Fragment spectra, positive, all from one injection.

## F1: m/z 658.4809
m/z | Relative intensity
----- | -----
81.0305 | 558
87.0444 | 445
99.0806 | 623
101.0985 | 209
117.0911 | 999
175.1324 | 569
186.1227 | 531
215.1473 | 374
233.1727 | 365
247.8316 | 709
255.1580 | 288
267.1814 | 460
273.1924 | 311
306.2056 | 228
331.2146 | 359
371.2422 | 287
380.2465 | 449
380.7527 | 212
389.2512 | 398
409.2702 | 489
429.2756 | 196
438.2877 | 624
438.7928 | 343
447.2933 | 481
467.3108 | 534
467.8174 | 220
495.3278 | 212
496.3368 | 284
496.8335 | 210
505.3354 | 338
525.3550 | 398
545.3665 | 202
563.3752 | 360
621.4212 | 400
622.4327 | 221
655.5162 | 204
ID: By mass alone: 117.0911 C6H13O2+, 99.0806 C6H11O+, 87.0444 C4H7O2+. Retention time: 600 s.

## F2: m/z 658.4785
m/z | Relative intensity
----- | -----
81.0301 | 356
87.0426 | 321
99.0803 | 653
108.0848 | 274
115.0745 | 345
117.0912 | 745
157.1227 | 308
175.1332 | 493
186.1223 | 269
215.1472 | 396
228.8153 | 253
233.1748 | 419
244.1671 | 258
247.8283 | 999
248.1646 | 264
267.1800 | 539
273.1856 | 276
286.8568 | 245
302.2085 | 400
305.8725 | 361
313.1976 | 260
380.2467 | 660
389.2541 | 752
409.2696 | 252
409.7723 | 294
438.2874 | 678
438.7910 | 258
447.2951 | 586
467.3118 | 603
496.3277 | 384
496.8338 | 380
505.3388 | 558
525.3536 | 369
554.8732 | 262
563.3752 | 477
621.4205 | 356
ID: By mass alone: 157.1227 C9H17O2+, 117.0912 C6H13O2+, 99.0803 C6H11O+. Retention time: 602 s.

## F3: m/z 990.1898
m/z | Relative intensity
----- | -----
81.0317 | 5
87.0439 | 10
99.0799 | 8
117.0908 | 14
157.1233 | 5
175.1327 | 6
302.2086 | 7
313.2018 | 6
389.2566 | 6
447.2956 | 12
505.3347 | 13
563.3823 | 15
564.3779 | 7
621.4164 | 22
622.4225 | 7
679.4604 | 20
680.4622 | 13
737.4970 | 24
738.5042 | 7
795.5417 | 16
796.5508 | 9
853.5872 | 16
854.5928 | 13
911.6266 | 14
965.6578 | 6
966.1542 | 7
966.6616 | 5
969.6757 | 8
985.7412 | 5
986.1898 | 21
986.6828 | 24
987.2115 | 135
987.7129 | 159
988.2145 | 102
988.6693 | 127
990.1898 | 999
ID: By mass alone: 117.0908 C6H13O2+, 87.0439 C4H7O2+. Retention time: 599 s.

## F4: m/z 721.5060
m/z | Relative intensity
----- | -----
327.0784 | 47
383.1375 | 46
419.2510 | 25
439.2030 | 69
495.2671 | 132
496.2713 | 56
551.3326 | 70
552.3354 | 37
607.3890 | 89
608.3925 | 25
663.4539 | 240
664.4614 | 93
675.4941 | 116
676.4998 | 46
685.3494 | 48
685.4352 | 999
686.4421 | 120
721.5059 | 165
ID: Ion formula probably C44H70N2O4P+. This ion alone may not settle the call. Much of the strong signal is not assigned to this ion. Retention time: 616 s.

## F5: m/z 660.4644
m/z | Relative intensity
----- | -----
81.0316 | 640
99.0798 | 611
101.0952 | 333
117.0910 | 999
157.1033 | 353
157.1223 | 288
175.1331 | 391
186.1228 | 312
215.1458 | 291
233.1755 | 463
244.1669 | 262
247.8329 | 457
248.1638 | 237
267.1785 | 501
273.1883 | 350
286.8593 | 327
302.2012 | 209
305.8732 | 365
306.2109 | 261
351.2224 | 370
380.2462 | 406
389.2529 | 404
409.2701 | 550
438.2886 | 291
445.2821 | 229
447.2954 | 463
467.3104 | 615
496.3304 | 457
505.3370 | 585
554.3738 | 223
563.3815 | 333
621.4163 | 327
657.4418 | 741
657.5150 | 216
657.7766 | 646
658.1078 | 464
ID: By mass alone: 157.1223 C9H17O2+, 117.0910 C6H13O2+. Retention time: 597 s.

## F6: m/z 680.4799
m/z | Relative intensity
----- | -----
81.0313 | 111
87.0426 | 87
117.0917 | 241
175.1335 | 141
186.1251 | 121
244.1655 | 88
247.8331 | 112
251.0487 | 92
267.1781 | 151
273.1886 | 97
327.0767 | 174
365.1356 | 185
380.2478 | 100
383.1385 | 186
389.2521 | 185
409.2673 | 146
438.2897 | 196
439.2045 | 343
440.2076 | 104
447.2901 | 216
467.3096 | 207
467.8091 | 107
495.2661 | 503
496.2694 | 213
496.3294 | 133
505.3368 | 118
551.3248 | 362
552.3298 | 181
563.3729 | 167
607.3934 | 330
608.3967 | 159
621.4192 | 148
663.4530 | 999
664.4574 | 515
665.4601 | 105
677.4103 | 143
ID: [M+NH4]+ of C42H63O4P, probably Tris(2,4-di-tert-butylphenyl)phosphate, CC(C)(C)c1ccc(OP(=O)(Oc2ccc(C(C)(C)C)cc2C(C)(C)C)Oc2ccc(C(C)(C)C)cc2C(C)(C)C)c(C(C)(C)C)c1. Retention time: 616 s.

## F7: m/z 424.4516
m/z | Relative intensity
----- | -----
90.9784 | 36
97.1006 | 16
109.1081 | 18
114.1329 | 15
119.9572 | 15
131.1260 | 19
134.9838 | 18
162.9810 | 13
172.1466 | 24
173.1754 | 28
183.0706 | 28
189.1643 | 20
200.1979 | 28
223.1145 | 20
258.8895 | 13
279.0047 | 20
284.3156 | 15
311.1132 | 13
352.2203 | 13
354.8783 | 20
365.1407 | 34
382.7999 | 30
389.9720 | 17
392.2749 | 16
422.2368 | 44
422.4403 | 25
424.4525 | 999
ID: Ion formula probably C28H58NO+. A better scan would help confirm this. Retention time: 597 s.

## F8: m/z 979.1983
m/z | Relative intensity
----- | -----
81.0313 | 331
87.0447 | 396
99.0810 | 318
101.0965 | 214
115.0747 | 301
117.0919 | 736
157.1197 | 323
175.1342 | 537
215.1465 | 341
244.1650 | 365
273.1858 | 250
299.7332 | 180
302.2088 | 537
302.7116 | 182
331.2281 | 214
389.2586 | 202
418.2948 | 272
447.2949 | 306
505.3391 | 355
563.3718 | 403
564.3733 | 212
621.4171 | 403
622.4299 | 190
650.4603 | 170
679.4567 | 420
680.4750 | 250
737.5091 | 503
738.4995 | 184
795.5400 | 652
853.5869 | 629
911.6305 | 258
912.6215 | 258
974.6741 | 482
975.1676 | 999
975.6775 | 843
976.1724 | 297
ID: By mass alone: 101.0965 C6H13O+, 99.0810 C6H11O+. Retention time: 599 s.

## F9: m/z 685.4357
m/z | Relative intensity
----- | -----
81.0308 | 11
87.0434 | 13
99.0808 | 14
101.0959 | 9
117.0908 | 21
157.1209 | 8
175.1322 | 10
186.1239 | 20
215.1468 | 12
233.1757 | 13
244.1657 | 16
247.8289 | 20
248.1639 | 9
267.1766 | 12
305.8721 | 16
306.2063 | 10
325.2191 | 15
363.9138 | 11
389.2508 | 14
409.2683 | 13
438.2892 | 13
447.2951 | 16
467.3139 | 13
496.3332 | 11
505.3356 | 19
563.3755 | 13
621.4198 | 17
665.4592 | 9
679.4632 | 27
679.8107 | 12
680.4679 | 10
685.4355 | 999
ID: Ion formula probably C42H63NaO4P+. This ion alone may not settle the call. Retention time: 616 s.

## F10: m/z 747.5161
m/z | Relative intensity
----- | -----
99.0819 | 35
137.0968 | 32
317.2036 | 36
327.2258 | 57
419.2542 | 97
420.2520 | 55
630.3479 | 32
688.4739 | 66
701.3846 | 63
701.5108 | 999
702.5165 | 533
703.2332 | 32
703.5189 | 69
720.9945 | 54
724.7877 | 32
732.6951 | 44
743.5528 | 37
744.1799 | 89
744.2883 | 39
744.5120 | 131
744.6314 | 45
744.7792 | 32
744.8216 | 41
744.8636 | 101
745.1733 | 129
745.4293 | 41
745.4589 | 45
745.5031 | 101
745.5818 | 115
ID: Ranked ion formulas (unconfirmed): C42H71N2O9+ 0.29. Precursor loses CH2O2 to 701.5108. Retention time: 612 s.

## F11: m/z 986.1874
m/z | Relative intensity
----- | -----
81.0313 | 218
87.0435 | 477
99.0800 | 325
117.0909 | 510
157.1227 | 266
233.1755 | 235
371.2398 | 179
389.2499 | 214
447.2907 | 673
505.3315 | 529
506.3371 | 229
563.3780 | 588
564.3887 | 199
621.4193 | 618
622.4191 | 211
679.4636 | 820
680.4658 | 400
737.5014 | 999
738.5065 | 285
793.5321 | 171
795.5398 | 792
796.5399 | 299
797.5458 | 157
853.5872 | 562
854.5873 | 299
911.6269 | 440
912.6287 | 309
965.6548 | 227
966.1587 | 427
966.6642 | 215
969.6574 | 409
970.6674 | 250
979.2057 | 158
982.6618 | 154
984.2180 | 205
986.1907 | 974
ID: By mass alone: 157.1227 C9H17O2+, 117.0909 C6H13O2+. Retention time: 601 s.

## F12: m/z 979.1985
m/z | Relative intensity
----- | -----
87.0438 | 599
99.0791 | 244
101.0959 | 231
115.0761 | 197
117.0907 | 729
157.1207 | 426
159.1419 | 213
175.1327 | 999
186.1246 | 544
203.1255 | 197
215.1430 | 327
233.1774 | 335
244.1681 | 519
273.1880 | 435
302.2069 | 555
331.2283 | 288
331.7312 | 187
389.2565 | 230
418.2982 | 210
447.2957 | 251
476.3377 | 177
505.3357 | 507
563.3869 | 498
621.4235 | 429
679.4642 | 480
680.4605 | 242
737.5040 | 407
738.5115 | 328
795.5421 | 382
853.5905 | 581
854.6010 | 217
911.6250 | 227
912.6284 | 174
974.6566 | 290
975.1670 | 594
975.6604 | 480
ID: By mass alone: 117.0907 C6H13O2+, 101.0959 C6H13O+, 87.0438 C4H7O2+. Retention time: 601 s.

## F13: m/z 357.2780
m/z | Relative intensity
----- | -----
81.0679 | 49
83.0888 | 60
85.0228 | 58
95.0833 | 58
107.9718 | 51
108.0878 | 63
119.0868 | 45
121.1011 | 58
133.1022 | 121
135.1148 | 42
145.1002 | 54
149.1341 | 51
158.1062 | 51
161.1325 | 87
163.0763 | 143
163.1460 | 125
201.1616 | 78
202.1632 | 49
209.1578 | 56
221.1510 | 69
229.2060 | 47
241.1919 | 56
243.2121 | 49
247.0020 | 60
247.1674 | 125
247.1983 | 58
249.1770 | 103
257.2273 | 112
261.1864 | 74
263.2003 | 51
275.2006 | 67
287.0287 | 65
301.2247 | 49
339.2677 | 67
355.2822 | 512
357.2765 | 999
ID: Precursor loses H2O to 339.2677. By mass alone: 161.1325 C12H17+, 121.1011 C9H13+. Retention time: 615 s.

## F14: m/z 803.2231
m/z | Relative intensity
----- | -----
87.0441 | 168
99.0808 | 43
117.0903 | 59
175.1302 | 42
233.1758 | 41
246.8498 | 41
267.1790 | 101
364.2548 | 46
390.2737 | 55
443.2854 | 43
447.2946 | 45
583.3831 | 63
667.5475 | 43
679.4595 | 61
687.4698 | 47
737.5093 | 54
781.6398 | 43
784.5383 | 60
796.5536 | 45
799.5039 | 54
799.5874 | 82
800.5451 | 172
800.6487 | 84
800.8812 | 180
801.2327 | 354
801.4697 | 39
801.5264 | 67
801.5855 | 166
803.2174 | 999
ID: By mass alone: 99.0808 C6H11O+, 87.0441 C4H7O2+. Retention time: 611 s.

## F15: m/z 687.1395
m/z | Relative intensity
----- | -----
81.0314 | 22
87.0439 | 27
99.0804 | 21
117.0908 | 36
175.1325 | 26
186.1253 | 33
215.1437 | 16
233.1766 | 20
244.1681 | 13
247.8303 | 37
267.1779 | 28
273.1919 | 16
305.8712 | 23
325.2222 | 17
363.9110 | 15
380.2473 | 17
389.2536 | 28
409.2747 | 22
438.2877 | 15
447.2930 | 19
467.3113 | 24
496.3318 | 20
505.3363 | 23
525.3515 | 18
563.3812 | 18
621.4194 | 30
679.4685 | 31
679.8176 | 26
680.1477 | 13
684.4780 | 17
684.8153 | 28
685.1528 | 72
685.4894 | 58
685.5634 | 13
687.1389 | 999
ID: By mass alone: 117.0908 C6H13O2+, 99.0804 C6H11O+, 87.0439 C4H7O2+. Retention time: 612 s.

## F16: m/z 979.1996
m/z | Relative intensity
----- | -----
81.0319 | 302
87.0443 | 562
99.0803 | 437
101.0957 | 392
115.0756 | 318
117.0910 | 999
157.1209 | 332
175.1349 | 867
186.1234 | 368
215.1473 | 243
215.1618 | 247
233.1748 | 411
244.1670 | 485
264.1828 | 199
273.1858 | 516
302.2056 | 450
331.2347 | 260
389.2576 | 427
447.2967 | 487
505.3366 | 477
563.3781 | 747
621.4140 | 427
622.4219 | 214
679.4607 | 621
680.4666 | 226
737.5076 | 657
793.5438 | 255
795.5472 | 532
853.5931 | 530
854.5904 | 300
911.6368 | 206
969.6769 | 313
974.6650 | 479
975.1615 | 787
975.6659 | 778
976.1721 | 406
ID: By mass alone: 117.0910 C6H13O2+, 115.0756 C6H11O2+, 99.0803 C6H11O+, 87.0443 C4H7O2+. Retention time: 600 s.

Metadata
Species: Homo sapiens
MS platform: maXis
Preparation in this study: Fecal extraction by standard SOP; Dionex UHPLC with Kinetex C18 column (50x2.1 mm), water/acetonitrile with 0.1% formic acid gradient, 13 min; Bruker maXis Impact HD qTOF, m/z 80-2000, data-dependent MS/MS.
Material: feces
Project: Danone fermentation study
Keywords: fecal, fermentation, fermented foods
